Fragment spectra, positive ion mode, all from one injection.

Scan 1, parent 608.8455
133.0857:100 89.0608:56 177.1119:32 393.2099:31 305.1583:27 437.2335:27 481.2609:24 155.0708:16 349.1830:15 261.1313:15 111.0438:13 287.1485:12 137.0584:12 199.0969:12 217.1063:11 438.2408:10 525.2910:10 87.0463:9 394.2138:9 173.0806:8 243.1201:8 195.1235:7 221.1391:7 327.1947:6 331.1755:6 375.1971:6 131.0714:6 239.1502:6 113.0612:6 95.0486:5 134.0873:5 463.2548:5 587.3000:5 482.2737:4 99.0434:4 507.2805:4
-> By mass alone: 131.0714 C6H11O3+, 89.0608 C4H9O2+. Possible markers: 89.0608 (polyethylene glycol unit). RT = 3.8 min

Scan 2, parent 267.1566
267.1571:100[C13H24NaO4+ (precursor)] 249.1454:19[C13H22NaO3+ (loss of H2O)] 250.1523:2 197.0117:2
-> Ion formula C13H24NaO4+; adduct and structure open. A better scan would help confirm this. (p = 0.90). RT = 3.3 min

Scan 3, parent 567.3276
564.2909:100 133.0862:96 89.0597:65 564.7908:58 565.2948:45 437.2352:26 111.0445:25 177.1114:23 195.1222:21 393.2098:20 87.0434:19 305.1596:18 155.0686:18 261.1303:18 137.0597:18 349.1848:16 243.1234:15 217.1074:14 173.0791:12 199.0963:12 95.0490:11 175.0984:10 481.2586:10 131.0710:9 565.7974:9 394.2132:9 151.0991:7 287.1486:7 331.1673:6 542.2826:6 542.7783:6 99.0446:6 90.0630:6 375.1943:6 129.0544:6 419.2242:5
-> By mass alone: 131.0710 C6H11O3+, 111.0445 C6H7O2+, 99.0446 C5H7O2+, 89.0597 C4H9O2+, 87.0434 C4H7O2+. Possible markers: 89.0597 (polyethylene glycol unit). RT = 3.8 min

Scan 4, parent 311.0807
156.0768:100[C6H10N3O2+ (piece *Nc1cc(OC)nc(OC)n1)] 156.0114:39[C6H6NO2S+ (piece *S(=O)(=O)c1ccc(N)cc1)] 108.0448:34[C6H6NO+] 311.0810:18[C12H15N4O4S+ (precursor)] 92.0501:16[C6H6N+ (piece *c1ccc(N)cc1)] 245.1035:11[C12H13N4O2+ (loss of H2O2S)] 154.0610:10[C6H8N3O2+ (piece *Nc1cc(OC)nc(OC)n1)] 155.0690:9 218.0223:8[C6H8N3O4S+ (piece *S(=O)(=O)Nc1cc(OC)nc(OC)n1)] 173.0586:7 157.0798:7 141.0535:4 230.0803:4 127.0499:3 110.0600:3 125.0580:3 109.0472:3 157.0132:2
-> [M+H]+ of C12H14N4O4S, probably Sulfadimethoxine, COc1cc(NS(=O)(=O)c2ccc(N)cc2)nc(OC)n1. Likely class: Benzene and substituted derivatives. (p = 0.79). RT = 3.9 min.
Candidates for C12H14N4O4S [M+H]+, with the chance of each: Sulfadimethoxine, COc1cc(NS(=O)(=O)c2ccc(N)cc2)nc(OC)n1, p=79%; sulphamoprine, COc1cc(OC)nc(NS(=O)(=O)c2ccc(N)cc2)n1, p=9%; Sulfadoxine, COc1ncnc(NS(=O)(=O)c2ccc(N)cc2)c1OC, p=5%; something else, p=7%

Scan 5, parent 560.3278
133.0847:100 543.3018:62[C24H47O13+ (loss of NH3)] 155.0723:52 87.0450:39[C4H7O2+] 305.1631:39[C17H23NO4+•] 89.0629:38 177.1119:32[C8H17O4+] 131.0666:25 544.3004:22[C23H46NO13+ (loss of CH4)] 111.0432:20 99.0447:16[C5H7O2+] 261.1344:15[C12H21O6+] 199.0988:13[C13H13NO+•]
-> Ion formula C24H50NO13+; adduct and structure open. (p = 0.99). RT = 3.2 min

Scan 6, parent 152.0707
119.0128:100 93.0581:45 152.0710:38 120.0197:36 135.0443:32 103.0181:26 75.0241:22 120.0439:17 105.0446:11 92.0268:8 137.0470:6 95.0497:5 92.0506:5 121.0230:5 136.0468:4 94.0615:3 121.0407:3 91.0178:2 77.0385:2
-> C8H10NO2+; most likely C8H9NO2 as [M+H]+. No structure assigned. RT = 2.9 min

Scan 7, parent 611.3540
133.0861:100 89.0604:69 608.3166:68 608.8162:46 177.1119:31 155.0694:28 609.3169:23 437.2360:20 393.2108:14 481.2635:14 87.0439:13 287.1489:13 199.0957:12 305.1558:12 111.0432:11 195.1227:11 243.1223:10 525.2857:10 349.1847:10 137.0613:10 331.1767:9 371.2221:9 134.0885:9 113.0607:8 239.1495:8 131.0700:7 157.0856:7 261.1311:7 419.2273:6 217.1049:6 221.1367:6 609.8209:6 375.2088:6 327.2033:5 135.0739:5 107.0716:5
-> By mass alone: 113.0607 C6H9O2+, 89.0604 C4H9O2+, 87.0439 C4H7O2+. Possible markers: 89.0604 (polyethylene glycol unit). RT = 3.8 min

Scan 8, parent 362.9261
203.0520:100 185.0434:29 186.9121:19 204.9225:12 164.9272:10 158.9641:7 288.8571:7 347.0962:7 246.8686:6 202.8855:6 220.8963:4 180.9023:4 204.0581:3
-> Likely inorganic or metal-containing ion. (p = 0.80). RT = 0.2 min

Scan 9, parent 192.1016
192.1026:100[C11H14NO2+ (precursor)] 150.0904:57 134.0597:28[C8H8NO+ (loss of C3H6O)] 149.0842:24[C9H11NO+•] 108.0804:13[C7H10N+ (loss of C4H4O2)] 107.0715:8 135.0435:6[C8H7O2+ (loss of C3H7N)] 106.0670:6 181.0740:5 107.0507:5 174.0893:4 132.0789:3 148.0746:2 151.0992:2
-> Ion formula probably C11H14NO2+. The call may need more than this one scan. (p = 0.61). RT = 2.5 min

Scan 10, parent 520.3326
133.0870:100[C6H13O3+ (piece *CCOCCOCCO)] 89.0610:59 177.1127:42[C8H17O4+ (piece *CCOCCOCCOCCO)] 503.3043:17 134.0908:12 175.0982:11 504.3218:11 131.0698:9[C6H11O3+] 221.1368:8 135.0969:8 178.1162:7
-> [M+NH4]+ of C22H46O12, probably undecaethylene glycol, OCCOCCOCCOCCOCCOCCOCCOCCOCCOCCOCCO. Likely class: Organooxygen compounds. A better scan would help confirm this. (p = 0.72). RT = 3.2 min.
Candidates for C22H46O12 [M+NH4]+, with the chance of each: undecaethylene glycol, OCCOCCOCCOCCOCCOCCOCCOCCOCCOCCOCCO, p=72%; CCOC(O)COCCOCCOCCOCCOCCOCCOCCOCCOCCO, p=4%; something else, p=24%

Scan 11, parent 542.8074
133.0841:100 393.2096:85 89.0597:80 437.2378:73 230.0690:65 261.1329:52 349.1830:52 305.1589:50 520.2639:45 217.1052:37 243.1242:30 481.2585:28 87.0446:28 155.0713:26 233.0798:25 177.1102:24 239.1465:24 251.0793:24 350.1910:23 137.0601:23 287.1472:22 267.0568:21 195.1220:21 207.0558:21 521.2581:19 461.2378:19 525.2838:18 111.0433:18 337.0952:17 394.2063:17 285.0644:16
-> By mass alone: 155.0713 C8H11O3+, 89.0597 C4H9O2+, 87.0446 C4H7O2+. Possible markers: 89.0597 (polyethylene glycol unit). RT = 3.7 min

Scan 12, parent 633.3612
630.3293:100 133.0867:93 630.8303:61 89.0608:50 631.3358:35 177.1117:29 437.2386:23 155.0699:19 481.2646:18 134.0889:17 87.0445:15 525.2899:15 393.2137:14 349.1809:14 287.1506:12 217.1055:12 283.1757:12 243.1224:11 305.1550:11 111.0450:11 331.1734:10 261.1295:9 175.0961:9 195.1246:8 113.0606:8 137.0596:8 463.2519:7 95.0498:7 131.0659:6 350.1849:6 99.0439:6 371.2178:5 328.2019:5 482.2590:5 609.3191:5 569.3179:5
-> By mass alone: 133.0867 C6H13O3+, 113.0606 C6H9O2+, 111.0450 C6H7O2+, 95.0498 C6H7O+, 89.0608 C4H9O2+, 87.0445 C4H7O2+. Possible markers: 133.0867 (polyethylene glycol unit), 89.0608 (polyethylene glycol unit). RT = 3.9 min

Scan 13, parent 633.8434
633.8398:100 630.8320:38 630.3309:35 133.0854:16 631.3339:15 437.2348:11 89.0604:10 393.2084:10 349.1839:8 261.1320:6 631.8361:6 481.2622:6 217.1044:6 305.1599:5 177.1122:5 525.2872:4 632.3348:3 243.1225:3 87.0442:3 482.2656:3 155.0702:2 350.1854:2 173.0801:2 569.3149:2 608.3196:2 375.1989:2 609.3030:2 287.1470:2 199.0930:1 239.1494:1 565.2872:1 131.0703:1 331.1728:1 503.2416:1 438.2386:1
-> By mass alone: 89.0604 C4H9O2+, 87.0442 C4H7O2+. Possible markers: 89.0604 (polyethylene glycol unit). RT = 3.8 min

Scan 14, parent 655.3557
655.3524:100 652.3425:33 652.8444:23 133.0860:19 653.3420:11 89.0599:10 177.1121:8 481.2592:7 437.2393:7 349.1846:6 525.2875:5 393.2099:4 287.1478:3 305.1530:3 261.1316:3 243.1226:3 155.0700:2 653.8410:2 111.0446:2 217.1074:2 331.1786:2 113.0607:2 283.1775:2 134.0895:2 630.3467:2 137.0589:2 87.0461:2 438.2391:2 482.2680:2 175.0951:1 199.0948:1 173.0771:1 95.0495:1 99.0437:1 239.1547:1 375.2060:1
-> By mass alone: 113.0607 C6H9O2+, 111.0446 C6H7O2+, 89.0599 C4H9O2+. Possible markers: 89.0599 (polyethylene glycol unit). RT = 3.9 min

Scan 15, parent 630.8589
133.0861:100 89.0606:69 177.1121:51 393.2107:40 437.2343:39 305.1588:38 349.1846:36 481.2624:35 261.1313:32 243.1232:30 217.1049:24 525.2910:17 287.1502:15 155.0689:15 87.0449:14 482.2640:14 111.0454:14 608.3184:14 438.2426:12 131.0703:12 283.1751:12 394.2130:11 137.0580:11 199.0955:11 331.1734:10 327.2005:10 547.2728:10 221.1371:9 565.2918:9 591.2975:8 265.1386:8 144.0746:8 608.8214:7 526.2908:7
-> By mass alone: 89.0606 C4H9O2+, 87.0449 C4H7O2+. Possible markers: 89.0606 (polyethylene glycol unit). RT = 3.8 min

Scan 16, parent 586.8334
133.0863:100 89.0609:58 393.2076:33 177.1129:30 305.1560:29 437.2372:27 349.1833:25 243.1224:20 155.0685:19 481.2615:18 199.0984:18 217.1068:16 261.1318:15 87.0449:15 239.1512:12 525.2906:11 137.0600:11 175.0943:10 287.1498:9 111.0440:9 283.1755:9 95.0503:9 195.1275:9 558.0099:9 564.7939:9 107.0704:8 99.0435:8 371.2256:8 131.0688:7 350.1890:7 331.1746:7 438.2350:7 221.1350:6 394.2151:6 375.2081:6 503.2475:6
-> By mass alone: 107.0704 C4H11O3+, 95.0503 C6H7O+, 89.0609 C4H9O2+, 87.0449 C4H7O2+. Possible markers: 89.0609 (polyethylene glycol unit). RT = 3.8 min

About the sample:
Organism or sample type: Leptospira
Mass spectrometer: maXis
Study design: Three Leptospira strains were grown in two media, a minimal medium and a medium with vitamin B12, to compare their metabolite profiles. Blanks and standard mixes were run alongside the cultures.
Sample: method: C18 LC-MS/MS positive mode, maXis; medium: medium with vitamin B12; strain: Manilae
Data set: Leptospira-media-test
